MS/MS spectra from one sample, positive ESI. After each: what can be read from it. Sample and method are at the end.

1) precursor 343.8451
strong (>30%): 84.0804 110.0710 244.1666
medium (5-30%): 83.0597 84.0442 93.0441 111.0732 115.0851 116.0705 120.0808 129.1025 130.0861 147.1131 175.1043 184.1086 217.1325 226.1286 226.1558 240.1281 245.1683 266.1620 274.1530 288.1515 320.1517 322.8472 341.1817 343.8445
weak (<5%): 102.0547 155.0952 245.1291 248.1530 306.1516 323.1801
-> Fragments with one fitting formula: 116.0705 C5H10NO2+, 115.0851 C5H11N2O+, 84.0804 C5H10N+. No confident formula. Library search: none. Elutes at 33 s.

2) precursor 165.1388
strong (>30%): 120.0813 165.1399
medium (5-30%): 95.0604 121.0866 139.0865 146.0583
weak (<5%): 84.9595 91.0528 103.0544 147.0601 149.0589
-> Ion C10H17N2+, likely [M+H]+ of C10H16N2; structure open. Estimated probability 0.83. Elutes at 38 s.
Annotated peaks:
  95.0604: C5H7N2+
  120.0813: C8H10N+
  165.1399: C10H17N2+ (precursor)

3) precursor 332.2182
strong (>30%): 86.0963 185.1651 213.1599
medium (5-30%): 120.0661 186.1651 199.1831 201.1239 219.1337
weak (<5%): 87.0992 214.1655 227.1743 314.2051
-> Tentatively Leu-Val-Thr, CC(C)CC(N)C(=O)NC(C(=O)NC(C(=O)O)C(C)O)C(C)C or a related isomer (C15H29N3O5, [M+H]+). Estimated probability 0.50. Elutes at 41 s.
Annotated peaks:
  86.0963: C5H12N+
  120.0661: C4H10NO3+
  185.1651: C10H21N2O+
  201.1239: C9H17N2O3+
  213.1599: C11H21N2O2+
  219.1337: C9H19N2O4+
  314.2051: C15H28N3O4+
Ranked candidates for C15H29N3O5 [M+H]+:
  Leu-Val-Thr, CC(C)CC(N)C(=O)NC(C(=O)NC(C(=O)O)C(C)O)C(C)C (0.09)
  Val-Leu-Thr, CC(C)CC(NC(=O)C(N)C(C)C)C(=O)NC(C(=O)O)C(C)O (0.05)
  Ile-Val-Thr, CCC(C)C(N)C(=O)NC(C(=O)NC(C(=O)O)C(C)O)C(C)C (0.04)
  other (0.82)

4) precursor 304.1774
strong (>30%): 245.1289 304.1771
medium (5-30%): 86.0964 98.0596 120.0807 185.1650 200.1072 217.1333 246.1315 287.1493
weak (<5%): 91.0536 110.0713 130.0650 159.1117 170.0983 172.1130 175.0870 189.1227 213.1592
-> Likely N=C(N)NCCCC1NC(=O)C(Cc2ccccc2)NC1=O or a close isomer (C15H21N5O2, [M+H]+). Estimated probability 0.73. Elutes at 43 s.
Annotated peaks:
  86.0964: C5H12N+
  91.0536: C7H7+
  98.0596: C5H8NO+
  110.0713: C5H8N3+
  120.0807: C8H10N+
  130.0650: C9H8N+
  159.1117: C7H15N2O2+
  172.1130: C12H14N+
  175.0870: C10H11N2O+
  200.1072: C13H14NO+
  217.1333: C13H17N2O+
  245.1289: C14H17N2O2+
  287.1493: C15H19N4O2+
  304.1771: C15H22N5O2+ (precursor)
Ranked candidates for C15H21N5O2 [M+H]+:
  N=C(N)NCCCC1NC(=O)C(Cc2ccccc2)NC1=O (0.73)
  other (0.27)

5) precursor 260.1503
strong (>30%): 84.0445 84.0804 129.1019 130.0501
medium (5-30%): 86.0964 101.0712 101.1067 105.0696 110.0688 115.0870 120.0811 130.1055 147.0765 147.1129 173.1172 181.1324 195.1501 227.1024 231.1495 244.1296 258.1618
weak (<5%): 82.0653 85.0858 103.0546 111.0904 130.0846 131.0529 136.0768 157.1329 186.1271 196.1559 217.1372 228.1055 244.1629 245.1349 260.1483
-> Best ion formula, uncertain: C13H18N5O+. This spectrum alone may not be enough to confirm it. Estimated probability 0.74. Elutes at 44 s.
Annotated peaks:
  84.0445: C4H6NO+
  84.0804: C5H10N+
  86.0964: C5H12N+
  101.0712: C4H9N2O+
  101.1067: C5H13N2+
  105.0696: C8H9+
  111.0904: C6H11N2+
  115.0870: C5H11N2O+
  120.0811: C8H10N+
  129.1019: C6H13N2O+
  260.1483: C13H18N5O+ (precursor)
Ranked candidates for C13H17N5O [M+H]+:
  1,N6-Hydroxy-epoxyoctenal-adenine, CCCCCC(O)c1cnc2c3[nH]cnc3ncn12 (0.44)
  other (0.56)

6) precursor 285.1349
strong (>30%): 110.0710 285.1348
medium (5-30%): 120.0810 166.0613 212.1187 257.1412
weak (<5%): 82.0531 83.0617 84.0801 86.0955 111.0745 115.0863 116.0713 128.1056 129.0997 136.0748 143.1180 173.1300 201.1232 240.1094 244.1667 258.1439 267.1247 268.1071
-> Tentatively CYCLO(-HIS-PHE), O=C1NC(Cc2cnc[nH]2)C(=O)NC1Cc1ccccc1 or a related isomer (C15H16N4O2, [M+H]+). Estimated probability 0.68. Elutes at 44 s.
Annotated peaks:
  83.0617: C4H7N2+
  84.0801: C5H10N+
  86.0955: C5H12N+
  110.0710: C5H8N3+
  115.0863: C5H11N2O+
  116.0713: C5H10NO2+
  120.0810: C8H10N+
  136.0748: C8H10NO+
  166.0613: C7H8N3O2+
  212.1187: C13H14N3+
  257.1412: C14H17N4O+
  268.1071: C15H14N3O2+
  285.1348: C15H17N4O2+ (precursor)
Ranked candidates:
  CYCLO(-HIS-PHE), O=C1NC(Cc2cnc[nH]2)C(=O)NC1Cc1ccccc1 as [M+H]+ (0.68)
  Phe-his, NC(Cc1ccccc1)C(=O)NC(Cc1cnc[nH]1)C(=O)O as [M+H-H2O]+ (0.09)
  other (0.23)

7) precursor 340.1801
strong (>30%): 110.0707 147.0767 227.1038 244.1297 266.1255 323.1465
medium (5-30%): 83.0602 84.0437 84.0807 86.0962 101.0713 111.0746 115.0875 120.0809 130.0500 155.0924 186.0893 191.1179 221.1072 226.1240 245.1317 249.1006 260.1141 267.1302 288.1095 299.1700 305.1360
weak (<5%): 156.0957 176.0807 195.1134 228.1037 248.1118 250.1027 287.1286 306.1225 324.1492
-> Fragments with one fitting formula: 120.0809 C8H10N+, 115.0875 C5H11N2O+, 101.0713 C4H9N2O+, 86.0962 C5H12N+, 84.0807 C5H10N+. No confident formula. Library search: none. Elutes at 45 s.

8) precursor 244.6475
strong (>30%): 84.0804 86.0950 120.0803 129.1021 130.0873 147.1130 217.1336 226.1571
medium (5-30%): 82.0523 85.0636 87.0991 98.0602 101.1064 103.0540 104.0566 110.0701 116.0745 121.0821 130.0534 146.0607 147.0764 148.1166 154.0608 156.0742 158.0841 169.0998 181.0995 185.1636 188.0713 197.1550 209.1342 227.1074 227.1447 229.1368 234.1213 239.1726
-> No confident formula. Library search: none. Elutes at 46 s.

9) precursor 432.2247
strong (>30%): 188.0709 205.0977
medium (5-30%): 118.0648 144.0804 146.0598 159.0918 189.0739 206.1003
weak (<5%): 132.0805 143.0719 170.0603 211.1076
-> Tentatively CC(C)CC(NC(=O)C(N)CC(N)=O)C(=O)NC(Cc1c[nH]c2ccccc12)C(=O)O or a related isomer (C21H29N5O5, [M+H]+). Estimated probability 0.52. Elutes at 52 s.
Annotated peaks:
  118.0648: C8H8N+
  144.0804: C10H10N+
  146.0598: C9H8NO+
  159.0918: C10H11N2+
  188.0709: C11H10NO2+
  205.0977: C11H13N2O2+
  211.1076: C10H15N2O3+
Ranked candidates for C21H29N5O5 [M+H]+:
  CC(C)CC(NC(=O)C(N)CC(N)=O)C(=O)NC(Cc1c[nH]c2ccccc12)C(=O)O (0.23)
  CCC(C)C(NC(=O)C(N)CC(N)=O)C(=O)NC(Cc1c[nH]c2ccccc12)C(=O)O (0.07)
  other (0.70)

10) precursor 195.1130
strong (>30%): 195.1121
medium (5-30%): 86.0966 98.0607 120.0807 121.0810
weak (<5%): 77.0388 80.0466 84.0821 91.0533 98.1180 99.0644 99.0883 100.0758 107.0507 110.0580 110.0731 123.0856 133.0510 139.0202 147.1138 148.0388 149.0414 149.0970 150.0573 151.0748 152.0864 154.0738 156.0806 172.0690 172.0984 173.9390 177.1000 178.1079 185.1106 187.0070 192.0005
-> Best ion formula, uncertain: C10H15N2O2+. Estimated probability 0.89. Elutes at 54 s.
Annotated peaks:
  77.0388: C6H5+
  84.0821: C5H10N+
  86.0966: C5H12N+
  91.0533: C7H7+
  98.0607: C5H8NO+
  100.0758: C5H10NO+
  107.0507: C7H7O+
  120.0807: C8H10N+
  151.0748: C9H11O2+
  195.1121: C10H15N2O2+ (precursor)

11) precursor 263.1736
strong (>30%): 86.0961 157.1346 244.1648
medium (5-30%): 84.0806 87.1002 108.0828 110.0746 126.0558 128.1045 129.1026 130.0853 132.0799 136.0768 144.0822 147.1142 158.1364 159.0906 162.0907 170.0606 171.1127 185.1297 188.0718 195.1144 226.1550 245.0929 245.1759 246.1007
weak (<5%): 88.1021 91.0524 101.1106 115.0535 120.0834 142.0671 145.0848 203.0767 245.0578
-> Best ion formula, uncertain: C15H23N2O2+. This scan alone may not settle the call. Estimated probability 0.69. Elutes at 56 s.
Annotated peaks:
  84.0806: C5H10N+
  86.0961: C5H12N+
  115.0535: C9H7+
  126.0558: C6H8NO2+
  129.1026: C6H13N2O+
  130.0853: C6H12NO2+
  132.0799: C9H10N+
  136.0768: C8H10NO+
  144.0822: C10H10N+
  147.1142: C6H15N2O2+
  157.1346: C8H17N2O+
  159.0906: C10H11N2+
  162.0907: C10H12NO+
  171.1127: C8H15N2O2+
  185.1297: C9H17N2O2+
  195.1144: C10H15N2O2+

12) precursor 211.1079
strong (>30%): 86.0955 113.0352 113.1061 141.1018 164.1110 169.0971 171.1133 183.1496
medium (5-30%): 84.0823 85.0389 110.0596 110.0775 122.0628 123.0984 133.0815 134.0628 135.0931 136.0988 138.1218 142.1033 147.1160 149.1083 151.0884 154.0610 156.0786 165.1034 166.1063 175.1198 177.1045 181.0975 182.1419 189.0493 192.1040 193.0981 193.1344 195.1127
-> Ion C10H15N2O3+, likely [M+H]+ of C10H14N2O3; structure open. Estimated probability 0.75. Elutes at 57 s.
Annotated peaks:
  84.0823: C5H10N+
  85.0389: C3H5N2O+
  86.0955: C5H12N+
  110.0596: C6H8NO+
  113.0352: C4H5N2O2+
  113.1061: C6H13N2+
  135.0931: C8H11N2+
  141.1018: C7H13N2O+
  149.1083: C9H13N2+
  165.1034: C9H13N2O+
  169.0971: C8H13N2O2+
  181.0975: C9H13N2O2+
  193.0981: C10H13N2O2+

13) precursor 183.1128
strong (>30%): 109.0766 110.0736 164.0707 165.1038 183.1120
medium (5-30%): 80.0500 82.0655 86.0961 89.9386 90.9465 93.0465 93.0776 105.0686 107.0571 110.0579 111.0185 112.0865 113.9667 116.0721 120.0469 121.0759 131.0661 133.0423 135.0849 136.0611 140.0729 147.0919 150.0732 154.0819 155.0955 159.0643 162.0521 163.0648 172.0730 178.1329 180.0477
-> Ion C9H15N2O2+, likely [M+H]+ of C9H14N2O2; structure open. Estimated probability 0.79. Elutes at 57 s.
Annotated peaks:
  80.0500: C5H6N+
  82.0655: C5H8N+
  86.0961: C5H12N+
  105.0686: C8H9+
  109.0766: C6H9N2+
  111.0185: C4H3N2O2+
  116.0721: C5H10NO2+
  121.0759: C7H9N2+
  147.0919: C9H11N2+
  165.1038: C9H13N2O+
  183.1120: C9H15N2O2+ (precursor)
Ranked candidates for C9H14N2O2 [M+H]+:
  2-(1-Hydroxy-1-methylpropyl)-3-methoxypyrazine, CCC(C)(O)c1nccnc1OC (0.08)
  Cc1cc(C(C)(O)CO)ncc1N (in silico) (0.05)
  other (0.87)

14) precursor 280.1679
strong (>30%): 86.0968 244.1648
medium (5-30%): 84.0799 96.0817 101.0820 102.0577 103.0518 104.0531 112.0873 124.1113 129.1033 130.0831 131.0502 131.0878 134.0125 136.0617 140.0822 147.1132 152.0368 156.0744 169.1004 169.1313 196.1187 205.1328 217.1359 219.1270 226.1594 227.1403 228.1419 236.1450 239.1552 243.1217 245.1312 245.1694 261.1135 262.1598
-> Fragments with one fitting formula: 96.0817 C6H10N+, 86.0968 C5H12N+, 84.0799 C5H10N+. No confident formula. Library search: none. Elutes at 57 s.

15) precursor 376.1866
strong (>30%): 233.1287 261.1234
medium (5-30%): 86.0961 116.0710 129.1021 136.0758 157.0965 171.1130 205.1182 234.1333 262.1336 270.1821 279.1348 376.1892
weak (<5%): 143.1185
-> Likely Pro-Tyr-Pro, O=C(NC(Cc1ccc(O)cc1)C(=O)N1CCCC1C(=O)O)C1CCCN1 or a close isomer (C19H25N3O5, [M+H]+). Estimated probability 0.71. Elutes at 57 s.
Annotated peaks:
  86.0961: C5H12N+
  116.0710: C5H10NO2+
  129.1021: C6H13N2O+
  136.0758: C8H10NO+
  157.0965: C7H13N2O2+
  171.1130: C8H15N2O2+
  205.1182: C8H17N2O4+
  233.1287: C13H17N2O2+
  261.1234: C14H17N2O3+
  262.1336: C17H16N3+
  279.1348: C14H19N2O4+
  376.1892: C19H26N3O5+ (precursor)
Ranked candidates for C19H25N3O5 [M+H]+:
  Pro-Tyr-Pro, O=C(NC(Cc1ccc(O)cc1)C(=O)N1CCCC1C(=O)O)C1CCCN1 (0.71)
  other (0.29)

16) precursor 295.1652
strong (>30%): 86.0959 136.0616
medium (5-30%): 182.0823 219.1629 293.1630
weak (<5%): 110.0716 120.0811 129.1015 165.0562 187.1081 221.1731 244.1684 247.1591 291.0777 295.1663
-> Likely H-Leu-Tyr-OH, CC(C)CC(N)C(=O)NC(Cc1ccc(O)cc1)C(=O)O or a close isomer (C15H22N2O4, [M+H]+). Estimated probability 0.77. Elutes at 59 s.
Annotated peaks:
  86.0959: C5H12N+
  120.0811: C8H10N+
  129.1015: C6H13N2O+
  136.0616: C4H10NO4+
  182.0823: C9H12NO3+
  187.1081: C8H15N2O3+
  295.1663: C15H23N2O4+ (precursor)
Ranked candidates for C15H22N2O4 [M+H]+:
  H-Leu-Tyr-OH, CC(C)CC(N)C(=O)NC(Cc1ccc(O)cc1)C(=O)O (0.25)
  Ile-Tyr, CCC(C)C(N)C(=O)NC(Cc1ccc(O)cc1)C(=O)O (0.13)
  other (0.62)

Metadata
Species named by the depositors: Escherichia coli
Mass spectrometer: maXis 4G
Sample: material: culture supernatant; extract: solid-phase extraction, methanol eluate; medium: tryptic soy broth
Study: AMG Bloom Attack
Repository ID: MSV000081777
